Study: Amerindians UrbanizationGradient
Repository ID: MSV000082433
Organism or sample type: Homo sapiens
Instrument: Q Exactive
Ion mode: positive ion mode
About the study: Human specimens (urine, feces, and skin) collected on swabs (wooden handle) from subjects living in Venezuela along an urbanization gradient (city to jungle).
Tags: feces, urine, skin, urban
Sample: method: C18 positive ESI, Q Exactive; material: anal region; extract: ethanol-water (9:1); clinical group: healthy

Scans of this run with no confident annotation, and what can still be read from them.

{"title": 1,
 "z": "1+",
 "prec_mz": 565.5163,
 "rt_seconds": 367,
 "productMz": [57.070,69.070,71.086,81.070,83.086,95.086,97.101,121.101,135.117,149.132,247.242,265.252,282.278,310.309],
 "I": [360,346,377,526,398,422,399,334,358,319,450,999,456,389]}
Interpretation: Ion formula probably C36H69O4+. Likely class: Fatty Acyls. A better scan would help confirm this.

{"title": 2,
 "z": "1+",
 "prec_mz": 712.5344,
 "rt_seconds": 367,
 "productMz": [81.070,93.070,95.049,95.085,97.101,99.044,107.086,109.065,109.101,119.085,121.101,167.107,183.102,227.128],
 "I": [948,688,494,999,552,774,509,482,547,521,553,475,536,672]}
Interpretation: Small ions: 95.085 C7H11+, 93.070 C7H9+, 81.070 C6H9+. Ranked ion formulas (unconfirmed): C40H74NO9+, score 0.79. If right, neutral C40H73NO9, [M+H]+. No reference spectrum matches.

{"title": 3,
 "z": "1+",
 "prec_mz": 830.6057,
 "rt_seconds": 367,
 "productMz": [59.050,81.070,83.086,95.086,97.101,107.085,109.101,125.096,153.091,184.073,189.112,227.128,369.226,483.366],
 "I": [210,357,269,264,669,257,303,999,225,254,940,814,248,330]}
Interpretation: Small ions: 109.101 C8H13+, 97.101 C7H13+, 81.070 C6H9+. Formula: undetermined. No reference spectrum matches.

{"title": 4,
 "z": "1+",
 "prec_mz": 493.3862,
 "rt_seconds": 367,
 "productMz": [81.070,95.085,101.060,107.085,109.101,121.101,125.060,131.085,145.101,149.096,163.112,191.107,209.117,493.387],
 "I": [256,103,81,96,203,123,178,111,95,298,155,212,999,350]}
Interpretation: Small ions: 131.085 C10H11+, 109.101 C8H13+, 81.070 C6H9+. Ranked ion formulas (unconfirmed): C30H53O5+, score 0.50. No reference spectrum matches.

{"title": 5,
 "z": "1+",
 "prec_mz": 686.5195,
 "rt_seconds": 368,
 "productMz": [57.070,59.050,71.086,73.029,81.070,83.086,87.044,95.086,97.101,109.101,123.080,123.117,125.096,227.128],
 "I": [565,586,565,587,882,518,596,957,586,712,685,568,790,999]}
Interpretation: Ion formula probably C38H72NO9+.

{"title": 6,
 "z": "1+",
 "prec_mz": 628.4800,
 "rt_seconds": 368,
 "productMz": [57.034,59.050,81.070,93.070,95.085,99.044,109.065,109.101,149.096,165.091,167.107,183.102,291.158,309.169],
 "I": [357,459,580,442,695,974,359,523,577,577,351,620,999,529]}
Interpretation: Ion formula probably C35H66NO8+.

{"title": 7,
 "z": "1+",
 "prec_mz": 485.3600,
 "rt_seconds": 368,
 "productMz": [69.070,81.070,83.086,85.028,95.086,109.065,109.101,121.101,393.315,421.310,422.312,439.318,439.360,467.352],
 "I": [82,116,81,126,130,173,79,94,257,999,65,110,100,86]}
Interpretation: Precursor loses C2H6O to 439.318. Ion formula probably C29H50NaO4+. This ion alone may not settle the call.

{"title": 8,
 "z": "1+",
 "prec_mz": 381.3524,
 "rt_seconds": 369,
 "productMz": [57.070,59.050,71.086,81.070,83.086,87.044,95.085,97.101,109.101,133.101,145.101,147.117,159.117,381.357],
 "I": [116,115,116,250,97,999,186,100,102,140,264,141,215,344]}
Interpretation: Likely formula C28H48O2 ([M+H-2H2O]+, ion C28H45+). Likely class: Steroids and steroid derivatives. A better scan would help confirm this.
